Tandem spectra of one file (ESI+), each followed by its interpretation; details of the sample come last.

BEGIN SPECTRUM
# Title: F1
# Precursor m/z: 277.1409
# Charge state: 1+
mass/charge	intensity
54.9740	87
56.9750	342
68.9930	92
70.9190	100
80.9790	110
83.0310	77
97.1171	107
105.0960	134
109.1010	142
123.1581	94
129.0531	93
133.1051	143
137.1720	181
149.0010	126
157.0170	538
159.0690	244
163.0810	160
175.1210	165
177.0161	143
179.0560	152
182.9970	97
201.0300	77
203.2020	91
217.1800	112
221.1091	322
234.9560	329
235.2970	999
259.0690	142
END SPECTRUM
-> No formula scored well. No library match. Elutes at 3.1 min.

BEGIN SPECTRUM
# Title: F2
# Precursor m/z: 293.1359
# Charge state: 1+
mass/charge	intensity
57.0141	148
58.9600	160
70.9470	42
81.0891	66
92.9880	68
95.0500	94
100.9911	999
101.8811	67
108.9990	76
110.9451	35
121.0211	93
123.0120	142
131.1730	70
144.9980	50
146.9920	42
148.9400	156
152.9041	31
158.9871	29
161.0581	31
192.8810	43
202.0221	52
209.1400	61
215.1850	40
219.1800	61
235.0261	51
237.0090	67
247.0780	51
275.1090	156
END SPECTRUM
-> Ion formula probably C14H22NaO5+. This ion alone may not settle the call. Much of the strong signal is not assigned to this ion. Elutes at 3.1 min.

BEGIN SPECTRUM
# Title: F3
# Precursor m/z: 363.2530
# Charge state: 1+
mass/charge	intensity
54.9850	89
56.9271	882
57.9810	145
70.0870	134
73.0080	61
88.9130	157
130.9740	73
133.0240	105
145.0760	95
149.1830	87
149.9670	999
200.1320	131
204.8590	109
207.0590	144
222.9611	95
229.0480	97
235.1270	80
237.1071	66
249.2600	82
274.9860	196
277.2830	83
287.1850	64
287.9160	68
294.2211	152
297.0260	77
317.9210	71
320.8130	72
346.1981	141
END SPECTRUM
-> Ion formula probably C22H35O4+. Much of the strong signal is not assigned to this ion. Elutes at 3.1 min.

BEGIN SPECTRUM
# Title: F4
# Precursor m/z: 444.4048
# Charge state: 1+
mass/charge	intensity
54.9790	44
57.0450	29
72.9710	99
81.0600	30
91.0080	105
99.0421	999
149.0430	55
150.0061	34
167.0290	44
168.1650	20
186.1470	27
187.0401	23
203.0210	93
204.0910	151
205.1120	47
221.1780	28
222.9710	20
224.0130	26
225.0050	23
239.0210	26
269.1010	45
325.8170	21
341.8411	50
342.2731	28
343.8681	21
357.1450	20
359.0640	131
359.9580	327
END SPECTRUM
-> Ion formula probably C26H54NO4+. Much of the strong signal is not assigned to this ion. Elutes at 3.1 min.

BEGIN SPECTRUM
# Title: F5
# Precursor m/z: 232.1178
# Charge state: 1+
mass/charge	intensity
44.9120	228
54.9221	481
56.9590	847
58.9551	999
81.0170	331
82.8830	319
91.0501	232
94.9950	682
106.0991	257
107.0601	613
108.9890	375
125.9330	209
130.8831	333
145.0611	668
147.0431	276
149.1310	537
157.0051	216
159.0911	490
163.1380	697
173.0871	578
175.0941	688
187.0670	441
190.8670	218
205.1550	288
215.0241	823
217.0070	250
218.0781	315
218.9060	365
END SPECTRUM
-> Ion formula probably C10H18NO5+. The call may need more than this one scan. Much of the strong signal is not assigned to this ion. Elutes at 3.2 min.

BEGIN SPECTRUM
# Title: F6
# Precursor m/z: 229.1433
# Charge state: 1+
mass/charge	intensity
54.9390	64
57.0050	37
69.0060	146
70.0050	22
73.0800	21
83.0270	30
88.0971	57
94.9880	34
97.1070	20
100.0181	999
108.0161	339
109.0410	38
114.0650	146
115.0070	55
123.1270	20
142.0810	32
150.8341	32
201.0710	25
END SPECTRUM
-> Ion formula probably C12H21O4+. This ion alone may not settle the call. Much of the strong signal is not assigned to this ion. Elutes at 3.2 min.

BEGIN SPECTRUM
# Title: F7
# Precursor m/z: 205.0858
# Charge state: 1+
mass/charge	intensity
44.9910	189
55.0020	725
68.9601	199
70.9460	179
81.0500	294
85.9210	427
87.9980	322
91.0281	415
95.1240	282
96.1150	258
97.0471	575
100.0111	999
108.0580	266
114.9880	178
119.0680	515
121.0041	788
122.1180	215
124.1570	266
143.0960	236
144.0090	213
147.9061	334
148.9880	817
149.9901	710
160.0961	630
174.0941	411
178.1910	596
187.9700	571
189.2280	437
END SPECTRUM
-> Ion formula probably C12H13O3+. Much of the strong signal is not assigned to this ion. Elutes at 3.2 min.

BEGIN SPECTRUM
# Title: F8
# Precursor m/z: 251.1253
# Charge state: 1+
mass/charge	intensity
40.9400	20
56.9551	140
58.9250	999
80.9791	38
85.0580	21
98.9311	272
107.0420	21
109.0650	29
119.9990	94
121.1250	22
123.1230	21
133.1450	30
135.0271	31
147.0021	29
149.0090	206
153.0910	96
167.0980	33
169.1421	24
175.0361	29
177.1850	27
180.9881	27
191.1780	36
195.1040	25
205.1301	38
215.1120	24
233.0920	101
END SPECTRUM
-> Ion formula probably C12H20NaO4+. This ion alone may not settle the call. Much of the strong signal is not assigned to this ion. Elutes at 3.2 min.

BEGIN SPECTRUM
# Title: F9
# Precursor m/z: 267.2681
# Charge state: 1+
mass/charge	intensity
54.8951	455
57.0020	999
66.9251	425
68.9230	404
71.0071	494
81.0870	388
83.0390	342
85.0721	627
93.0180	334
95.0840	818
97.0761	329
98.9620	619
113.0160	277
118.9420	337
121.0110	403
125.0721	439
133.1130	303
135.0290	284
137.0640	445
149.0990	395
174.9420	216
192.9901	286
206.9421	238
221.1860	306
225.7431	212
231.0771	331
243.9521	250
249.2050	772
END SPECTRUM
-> No formula scored well. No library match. Elutes at 3.2 min.

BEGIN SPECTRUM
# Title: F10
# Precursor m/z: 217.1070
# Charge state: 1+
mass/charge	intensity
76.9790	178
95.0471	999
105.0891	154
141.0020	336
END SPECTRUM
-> Ion formula probably C10H17O5+. This ion alone may not settle the call. Much of the strong signal is not assigned to this ion. Elutes at 3.2 min.

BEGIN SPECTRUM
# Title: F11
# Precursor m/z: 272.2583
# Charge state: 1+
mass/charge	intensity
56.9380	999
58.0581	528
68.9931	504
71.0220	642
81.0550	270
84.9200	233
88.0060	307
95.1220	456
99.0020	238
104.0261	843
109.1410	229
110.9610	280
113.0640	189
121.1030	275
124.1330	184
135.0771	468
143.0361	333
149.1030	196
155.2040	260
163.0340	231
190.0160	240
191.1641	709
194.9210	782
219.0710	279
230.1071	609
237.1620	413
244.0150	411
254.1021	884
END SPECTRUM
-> Ion formula probably C16H34NO2+. Much of the strong signal is not assigned to this ion. Elutes at 3.2 min.

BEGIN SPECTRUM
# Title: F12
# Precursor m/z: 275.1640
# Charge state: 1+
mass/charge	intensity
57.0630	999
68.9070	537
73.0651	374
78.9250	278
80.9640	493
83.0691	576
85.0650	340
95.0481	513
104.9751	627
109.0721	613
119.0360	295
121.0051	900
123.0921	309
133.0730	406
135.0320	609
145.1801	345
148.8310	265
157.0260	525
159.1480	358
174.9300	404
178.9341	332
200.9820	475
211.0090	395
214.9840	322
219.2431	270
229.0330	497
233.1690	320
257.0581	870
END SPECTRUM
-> No formula scored well. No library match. Elutes at 3.2 min.

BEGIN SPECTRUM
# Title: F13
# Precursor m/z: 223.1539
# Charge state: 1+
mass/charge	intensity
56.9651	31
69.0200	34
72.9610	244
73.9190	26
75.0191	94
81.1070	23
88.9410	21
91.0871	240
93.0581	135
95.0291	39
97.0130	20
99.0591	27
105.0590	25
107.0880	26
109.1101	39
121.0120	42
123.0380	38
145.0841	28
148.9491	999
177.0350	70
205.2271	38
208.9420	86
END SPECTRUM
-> Ion formula probably C10H23O5+. A better scan would help confirm this. Much of the strong signal is not assigned to this ion. Elutes at 3.2 min.

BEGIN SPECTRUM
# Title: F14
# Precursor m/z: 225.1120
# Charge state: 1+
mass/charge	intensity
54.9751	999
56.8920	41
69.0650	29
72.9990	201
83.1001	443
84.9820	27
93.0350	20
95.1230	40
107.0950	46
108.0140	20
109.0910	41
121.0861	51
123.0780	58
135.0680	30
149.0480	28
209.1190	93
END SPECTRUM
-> The ion is C12H17O4+. A better scan would help confirm this. Much of the strong signal is not assigned to this ion. Elutes at 3.2 min.

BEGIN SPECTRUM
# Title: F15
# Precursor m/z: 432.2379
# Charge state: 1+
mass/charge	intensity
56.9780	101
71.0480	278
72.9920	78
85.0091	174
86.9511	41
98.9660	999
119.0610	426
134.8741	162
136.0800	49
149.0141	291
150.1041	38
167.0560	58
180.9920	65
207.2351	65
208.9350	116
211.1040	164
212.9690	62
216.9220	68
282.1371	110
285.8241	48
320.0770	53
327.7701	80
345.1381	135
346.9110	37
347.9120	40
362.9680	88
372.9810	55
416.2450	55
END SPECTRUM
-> No formula scored well. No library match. Elutes at 3.2 min.

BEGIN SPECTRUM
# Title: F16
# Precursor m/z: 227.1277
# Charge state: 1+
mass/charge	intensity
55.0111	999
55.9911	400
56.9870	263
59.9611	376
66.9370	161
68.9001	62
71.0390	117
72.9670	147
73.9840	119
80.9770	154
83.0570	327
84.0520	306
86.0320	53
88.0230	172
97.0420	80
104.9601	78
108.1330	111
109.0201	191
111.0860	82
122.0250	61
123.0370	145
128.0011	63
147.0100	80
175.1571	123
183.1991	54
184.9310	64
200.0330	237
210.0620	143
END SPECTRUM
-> The ion is C12H19O4+. A better scan would help confirm this. Much of the strong signal is not assigned to this ion. Elutes at 3.2 min.

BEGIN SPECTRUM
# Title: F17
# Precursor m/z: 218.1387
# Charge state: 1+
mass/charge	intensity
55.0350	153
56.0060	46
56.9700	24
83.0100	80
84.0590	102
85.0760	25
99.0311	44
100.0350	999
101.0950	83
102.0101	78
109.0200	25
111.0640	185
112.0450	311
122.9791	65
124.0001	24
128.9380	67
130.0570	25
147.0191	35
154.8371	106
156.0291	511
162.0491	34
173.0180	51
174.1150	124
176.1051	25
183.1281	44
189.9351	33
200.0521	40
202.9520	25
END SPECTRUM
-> Ion formula probably C10H20NO4+. Much of the strong signal is not assigned to this ion. Elutes at 3.2 min.

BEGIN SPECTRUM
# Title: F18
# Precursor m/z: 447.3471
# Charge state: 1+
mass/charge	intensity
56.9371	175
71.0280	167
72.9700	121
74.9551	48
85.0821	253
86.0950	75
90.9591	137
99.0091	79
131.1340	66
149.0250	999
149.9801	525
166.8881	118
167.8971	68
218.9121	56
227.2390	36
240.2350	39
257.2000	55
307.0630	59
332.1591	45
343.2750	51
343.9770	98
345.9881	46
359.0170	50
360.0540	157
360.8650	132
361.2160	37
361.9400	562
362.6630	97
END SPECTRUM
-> Ion formula probably C28H47O4+. Much of the strong signal is not assigned to this ion. Elutes at 3.2 min.

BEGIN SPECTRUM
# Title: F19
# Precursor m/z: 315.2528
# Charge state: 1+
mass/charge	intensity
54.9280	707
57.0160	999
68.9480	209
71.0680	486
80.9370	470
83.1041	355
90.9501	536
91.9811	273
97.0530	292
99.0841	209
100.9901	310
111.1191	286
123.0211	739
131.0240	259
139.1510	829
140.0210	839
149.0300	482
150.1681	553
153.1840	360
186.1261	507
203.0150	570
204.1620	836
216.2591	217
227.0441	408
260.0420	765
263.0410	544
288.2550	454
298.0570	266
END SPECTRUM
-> Ion formula probably C18H35O4+. Much of the strong signal is not assigned to this ion. Elutes at 3.2 min.

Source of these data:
Organism: Homo sapiens
Mass spectrometer: Orbitrap Eclipse
Method: MS/MS in quadrupole linear ion trap
Material: plasma (NIST SRM 1950 reference material)
Project: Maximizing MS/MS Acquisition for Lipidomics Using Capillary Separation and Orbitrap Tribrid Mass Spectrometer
